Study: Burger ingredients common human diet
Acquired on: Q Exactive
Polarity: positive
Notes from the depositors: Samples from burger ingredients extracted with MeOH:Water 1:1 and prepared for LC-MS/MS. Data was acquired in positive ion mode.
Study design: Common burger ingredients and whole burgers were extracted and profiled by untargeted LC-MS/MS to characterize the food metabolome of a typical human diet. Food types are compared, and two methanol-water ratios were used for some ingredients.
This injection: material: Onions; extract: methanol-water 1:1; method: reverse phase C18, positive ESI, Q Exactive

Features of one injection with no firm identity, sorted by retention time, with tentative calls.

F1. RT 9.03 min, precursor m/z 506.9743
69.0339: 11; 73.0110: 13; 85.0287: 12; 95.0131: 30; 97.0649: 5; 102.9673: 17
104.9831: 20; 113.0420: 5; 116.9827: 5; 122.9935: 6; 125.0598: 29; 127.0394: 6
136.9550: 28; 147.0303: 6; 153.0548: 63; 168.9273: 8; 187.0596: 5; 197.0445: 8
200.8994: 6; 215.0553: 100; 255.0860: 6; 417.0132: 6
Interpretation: By mass alone: 153.0548 C8H9O3+, 127.0394 C6H7O3+, 125.0598 C7H9O2+, 95.0131 C5H3O2+, 85.0287 C4H5O2+, 69.0339 C4H5O+. No formula scored well. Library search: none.

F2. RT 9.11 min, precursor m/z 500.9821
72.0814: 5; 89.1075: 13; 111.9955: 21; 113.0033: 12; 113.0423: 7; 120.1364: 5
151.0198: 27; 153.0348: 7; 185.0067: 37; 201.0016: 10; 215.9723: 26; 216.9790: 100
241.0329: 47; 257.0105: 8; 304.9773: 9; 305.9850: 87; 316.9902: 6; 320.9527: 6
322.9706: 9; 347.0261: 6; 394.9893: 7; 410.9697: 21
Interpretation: By mass alone: 89.1075 C4H13N2+, 72.0814 C4H10N+. No formula scored well. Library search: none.

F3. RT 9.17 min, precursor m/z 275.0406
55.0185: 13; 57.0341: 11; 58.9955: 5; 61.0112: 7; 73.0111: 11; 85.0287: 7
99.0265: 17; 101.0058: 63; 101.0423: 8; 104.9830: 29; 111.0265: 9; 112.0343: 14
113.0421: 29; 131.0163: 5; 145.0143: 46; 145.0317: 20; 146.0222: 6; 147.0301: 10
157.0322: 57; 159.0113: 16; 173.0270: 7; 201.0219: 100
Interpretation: Tentative formulas, best first: C11H15O4S2+ (100% of fragment height). Top candidate: [M+H]+ of C11H14O4S2. Under C11H15O4S2+: fragments: 201.0219 C8H9O4S+, 173.0270 C7H9O3S+, 159.0113 C6H7O3S+, 157.0322 C7H9O2S+, 147.0301 C6H11S2+, 145.0317 C6H9O2S+, 145.0143 C6H9S2+, 131.0163 C5H7O2S+, 113.0421 C6H9S+, 111.0265 C6H7S+, 104.9830 C3H5S2+, 101.0423 C5H9S+, 101.0058 C4H5OS+, 99.0265 C5H7S+, 85.0287 C4H5O2+, 73.0111 C3H5S+, 61.0112 C2H5S+, 58.9955 C2H3S+, 57.0341 C3H5O+, 55.0185 C3H3O+. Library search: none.

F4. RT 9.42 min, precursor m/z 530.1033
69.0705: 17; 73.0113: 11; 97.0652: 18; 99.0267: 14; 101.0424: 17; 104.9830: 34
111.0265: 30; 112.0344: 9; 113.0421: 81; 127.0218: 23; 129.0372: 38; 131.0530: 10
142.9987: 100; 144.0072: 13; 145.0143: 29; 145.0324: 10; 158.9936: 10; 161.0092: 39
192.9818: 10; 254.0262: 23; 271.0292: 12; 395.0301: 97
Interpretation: By mass alone: 97.0652 C6H9O+, 69.0705 C5H9+. No formula scored well. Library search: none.

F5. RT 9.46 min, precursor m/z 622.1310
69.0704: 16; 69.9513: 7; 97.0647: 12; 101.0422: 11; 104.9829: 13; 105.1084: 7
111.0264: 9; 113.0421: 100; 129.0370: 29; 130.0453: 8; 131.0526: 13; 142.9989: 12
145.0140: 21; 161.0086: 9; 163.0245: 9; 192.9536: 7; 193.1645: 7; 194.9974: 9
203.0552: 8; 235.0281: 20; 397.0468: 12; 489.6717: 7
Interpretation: By mass alone: 145.0140 C5H5O5+, 97.0647 C6H9O+, 69.0704 C5H9+. No formula scored well. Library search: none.

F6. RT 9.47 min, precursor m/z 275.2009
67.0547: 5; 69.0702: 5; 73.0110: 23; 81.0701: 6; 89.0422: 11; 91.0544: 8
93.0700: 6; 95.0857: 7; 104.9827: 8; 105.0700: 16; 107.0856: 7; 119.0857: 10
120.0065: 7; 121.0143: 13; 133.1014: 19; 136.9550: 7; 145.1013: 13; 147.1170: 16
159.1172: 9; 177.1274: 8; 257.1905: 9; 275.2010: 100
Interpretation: Ion formula C18H27O2+; adduct and structure open. Estimated probability 1.00.
Annotated peaks: 275.2010 precursor | 257.1905 C18H25O+ (H2O lost) | 177.1274 C12H17O+ (C6H10O lost) | 159.1172 C12H15+ | 147.1170 C11H15+ | 145.1013 C11H13+ | 133.1014 C10H13+ | 119.0857 C9H11+ | 107.0856 C8H11+ | 105.0700 C8H9+ | 95.0857 C7H11+ | 93.0700 C7H9+ | 91.0544 C7H7+ | 81.0701 C6H9+ | 69.0702 C5H9+ | 67.0547 C5H7+

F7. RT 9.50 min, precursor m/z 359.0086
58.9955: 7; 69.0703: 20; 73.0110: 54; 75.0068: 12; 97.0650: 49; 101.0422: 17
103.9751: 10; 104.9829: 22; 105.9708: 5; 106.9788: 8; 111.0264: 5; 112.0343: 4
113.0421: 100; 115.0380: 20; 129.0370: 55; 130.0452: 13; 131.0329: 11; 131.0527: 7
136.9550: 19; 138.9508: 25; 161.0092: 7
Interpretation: By mass alone: 97.0650 C6H9O+, 69.0703 C5H9+. No formula scored well. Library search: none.

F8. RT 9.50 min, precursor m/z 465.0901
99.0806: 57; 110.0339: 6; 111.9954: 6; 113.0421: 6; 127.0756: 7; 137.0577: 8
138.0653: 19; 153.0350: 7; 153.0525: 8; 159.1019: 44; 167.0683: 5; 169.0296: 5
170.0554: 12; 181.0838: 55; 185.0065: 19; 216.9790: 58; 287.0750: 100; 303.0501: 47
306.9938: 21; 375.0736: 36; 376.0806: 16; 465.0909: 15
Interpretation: By mass alone: 159.1019 C8H15O3+, 127.0756 C7H11O2+, 99.0806 C6H11O+. No formula scored well. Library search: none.

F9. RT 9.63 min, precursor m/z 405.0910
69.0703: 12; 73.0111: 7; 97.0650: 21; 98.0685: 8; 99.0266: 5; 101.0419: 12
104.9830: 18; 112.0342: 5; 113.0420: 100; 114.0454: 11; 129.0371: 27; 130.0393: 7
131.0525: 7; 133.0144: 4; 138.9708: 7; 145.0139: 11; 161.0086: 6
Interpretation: By mass alone: 145.0139 C5H5O5+, 97.0650 C6H9O+, 69.0703 C5H9+. No formula scored well. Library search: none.

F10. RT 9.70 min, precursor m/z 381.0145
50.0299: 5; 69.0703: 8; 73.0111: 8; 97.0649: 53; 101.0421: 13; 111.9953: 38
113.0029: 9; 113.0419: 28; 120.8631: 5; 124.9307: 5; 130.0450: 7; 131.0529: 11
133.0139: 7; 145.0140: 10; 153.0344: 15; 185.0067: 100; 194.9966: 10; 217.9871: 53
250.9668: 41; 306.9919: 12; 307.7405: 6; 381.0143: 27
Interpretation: By mass alone: 145.0140 C5H5O5+, 97.0649 C6H9O+, 69.0703 C5H9+. No formula scored well. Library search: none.

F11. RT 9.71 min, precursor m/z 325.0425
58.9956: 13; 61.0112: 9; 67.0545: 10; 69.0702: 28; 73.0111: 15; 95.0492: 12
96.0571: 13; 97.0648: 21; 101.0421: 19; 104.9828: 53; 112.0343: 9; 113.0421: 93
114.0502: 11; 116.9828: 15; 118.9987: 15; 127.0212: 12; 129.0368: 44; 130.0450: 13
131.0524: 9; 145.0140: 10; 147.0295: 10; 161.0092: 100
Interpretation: By mass alone: 145.0140 C5H5O5+, 97.0648 C6H9O+, 95.0492 C6H7O+, 69.0702 C5H9+, 67.0545 C5H7+. No formula scored well. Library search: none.

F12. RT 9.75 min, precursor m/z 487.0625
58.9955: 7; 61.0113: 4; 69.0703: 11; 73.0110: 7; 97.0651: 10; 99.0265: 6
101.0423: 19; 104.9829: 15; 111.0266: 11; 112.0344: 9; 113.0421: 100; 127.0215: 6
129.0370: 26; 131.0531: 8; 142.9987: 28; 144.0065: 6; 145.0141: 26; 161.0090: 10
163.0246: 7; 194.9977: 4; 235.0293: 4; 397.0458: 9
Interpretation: By mass alone: 145.0141 C5H5O5+, 97.0651 C6H9O+, 69.0703 C5H9+. Tentative formulas, best first: C22H19N2O7S2+ (100% of fragment height). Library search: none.

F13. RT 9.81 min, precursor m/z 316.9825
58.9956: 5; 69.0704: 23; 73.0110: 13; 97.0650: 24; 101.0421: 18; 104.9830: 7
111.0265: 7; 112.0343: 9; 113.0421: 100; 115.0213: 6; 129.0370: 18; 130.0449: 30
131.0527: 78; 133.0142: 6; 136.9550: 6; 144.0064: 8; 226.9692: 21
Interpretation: By mass alone: 97.0650 C6H9O+, 69.0704 C5H9+. Tentative formulas, best first: C10H15KO3PS2+ (100% of fragment height). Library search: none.

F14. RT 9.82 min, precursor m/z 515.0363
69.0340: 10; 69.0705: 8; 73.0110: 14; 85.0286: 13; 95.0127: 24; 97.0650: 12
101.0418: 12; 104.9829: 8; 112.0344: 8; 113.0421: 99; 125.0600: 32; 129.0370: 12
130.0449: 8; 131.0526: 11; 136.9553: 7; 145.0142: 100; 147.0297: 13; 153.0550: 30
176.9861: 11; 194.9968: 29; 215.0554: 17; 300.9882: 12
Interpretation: By mass alone: 153.0550 C8H9O3+, 125.0600 C7H9O2+, 97.0650 C6H9O+, 95.0127 C5H3O2+, 85.0286 C4H5O2+, 69.0705 C5H9+, 69.0340 C4H5O+. Tentative formulas, best first: C26H15N2O6S2+ (100% of fragment height). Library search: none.

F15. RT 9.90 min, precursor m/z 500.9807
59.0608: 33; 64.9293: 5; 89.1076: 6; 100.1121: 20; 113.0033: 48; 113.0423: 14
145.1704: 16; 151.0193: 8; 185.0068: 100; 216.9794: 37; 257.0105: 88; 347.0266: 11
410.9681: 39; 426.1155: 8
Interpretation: By mass alone: 145.1704 C8H21N2+, 100.1121 C6H14N+, 89.1076 C4H13N2+, 59.0608 C2H7N2+. No formula scored well. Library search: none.

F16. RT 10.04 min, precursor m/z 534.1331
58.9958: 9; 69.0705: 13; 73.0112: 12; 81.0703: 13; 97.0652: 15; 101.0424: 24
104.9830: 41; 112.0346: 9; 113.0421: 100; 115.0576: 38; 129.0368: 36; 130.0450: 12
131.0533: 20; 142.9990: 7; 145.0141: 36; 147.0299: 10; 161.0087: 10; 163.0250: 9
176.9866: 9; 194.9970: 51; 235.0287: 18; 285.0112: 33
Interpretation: By mass alone: 97.0652 C6H9O+, 81.0703 C6H9+, 69.0705 C5H9+. No formula scored well. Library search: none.

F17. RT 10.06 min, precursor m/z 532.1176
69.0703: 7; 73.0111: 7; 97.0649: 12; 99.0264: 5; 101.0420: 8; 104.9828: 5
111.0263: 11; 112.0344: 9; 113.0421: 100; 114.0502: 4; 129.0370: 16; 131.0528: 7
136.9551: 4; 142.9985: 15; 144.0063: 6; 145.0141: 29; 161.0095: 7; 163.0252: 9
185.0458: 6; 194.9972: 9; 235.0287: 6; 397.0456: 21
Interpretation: By mass alone: 97.0649 C6H9O+, 69.0703 C5H9+. No formula scored well. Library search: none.

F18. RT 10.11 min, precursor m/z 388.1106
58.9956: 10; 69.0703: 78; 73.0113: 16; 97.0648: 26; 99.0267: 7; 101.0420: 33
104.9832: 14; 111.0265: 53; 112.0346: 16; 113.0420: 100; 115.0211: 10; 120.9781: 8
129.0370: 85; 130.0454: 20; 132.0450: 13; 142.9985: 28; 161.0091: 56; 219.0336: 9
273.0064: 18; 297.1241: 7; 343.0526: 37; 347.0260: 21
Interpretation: Precursor loses C2H7N to 343.0526. By mass alone: 97.0648 C6H9O+, 69.0703 C5H9+. No formula scored well. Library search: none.

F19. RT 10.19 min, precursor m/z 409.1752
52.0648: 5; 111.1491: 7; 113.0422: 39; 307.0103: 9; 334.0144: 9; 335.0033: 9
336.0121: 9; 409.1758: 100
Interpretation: Best ion formula, uncertain: C21H26N2NaO5+. This ion alone may not settle the call.

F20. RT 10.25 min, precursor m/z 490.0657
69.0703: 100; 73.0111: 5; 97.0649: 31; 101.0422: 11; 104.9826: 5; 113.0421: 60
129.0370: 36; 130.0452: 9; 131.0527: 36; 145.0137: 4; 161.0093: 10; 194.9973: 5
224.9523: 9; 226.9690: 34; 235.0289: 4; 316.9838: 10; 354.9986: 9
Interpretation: By mass alone: 97.0649 C6H9O+, 69.0703 C5H9+. No formula scored well. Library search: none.

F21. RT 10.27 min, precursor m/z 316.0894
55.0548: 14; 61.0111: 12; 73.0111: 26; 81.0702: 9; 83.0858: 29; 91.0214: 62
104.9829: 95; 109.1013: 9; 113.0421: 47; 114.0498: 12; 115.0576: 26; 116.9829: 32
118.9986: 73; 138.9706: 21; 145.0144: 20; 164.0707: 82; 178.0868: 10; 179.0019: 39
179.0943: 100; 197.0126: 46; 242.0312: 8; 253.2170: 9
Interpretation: By mass alone: 109.1013 C8H13+, 83.0858 C6H11+, 81.0702 C6H9+, 55.0548 C4H7+. No formula scored well. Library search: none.

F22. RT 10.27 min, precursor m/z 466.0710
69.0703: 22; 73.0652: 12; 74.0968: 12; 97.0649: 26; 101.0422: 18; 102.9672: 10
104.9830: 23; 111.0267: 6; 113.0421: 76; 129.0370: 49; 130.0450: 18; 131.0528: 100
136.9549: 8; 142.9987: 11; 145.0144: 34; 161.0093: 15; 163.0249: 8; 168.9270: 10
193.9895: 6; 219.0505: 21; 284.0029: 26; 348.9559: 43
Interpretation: By mass alone: 97.0649 C6H9O+, 74.0968 C4H12N+, 73.0652 C4H9O+, 69.0703 C5H9+. No formula scored well. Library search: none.
